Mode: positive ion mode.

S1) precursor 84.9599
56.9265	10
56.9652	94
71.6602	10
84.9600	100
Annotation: Reads as inorganic or metal-containing ion. This scan alone may not settle the call. (p = 0.78). tR 13.1 min. CE 30.

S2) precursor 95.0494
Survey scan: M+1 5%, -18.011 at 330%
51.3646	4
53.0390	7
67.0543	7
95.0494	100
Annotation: Ion C6H7O+, likely [M+H]+ of C6H6O; structure open. (p = 0.86). tR 13.1 min. CE 30.
Assigned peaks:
  53.0390 = C4H5+ (loss of C2H2O)
  67.0543 = C5H7+ (loss of CO)
  95.0494 = C6H7O+ (precursor)
Chance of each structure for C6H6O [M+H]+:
  Phenol, Oc1ccccc1 41%
  bicyclo[2.2.0]hex-5-en-2-one, O=C1CC2C=CC12 4%
  something else 55%

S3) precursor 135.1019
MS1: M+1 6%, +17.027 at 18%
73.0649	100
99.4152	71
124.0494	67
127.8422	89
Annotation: Ion C6H15O3+, likely [M+H]+ of C6H14O3; structure open. Some main peaks are unassigned, so the spectrum may be mixed. tR 13.1 min. CE 30.

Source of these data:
Source: Homo sapiens
Mass spectrometer: Thermo Q Exactive Plus Orbitrap
This injection: time: time point 2; method: HILIC, positive mode; material: jejunum lumen supernatant; factor: Time point 2
Data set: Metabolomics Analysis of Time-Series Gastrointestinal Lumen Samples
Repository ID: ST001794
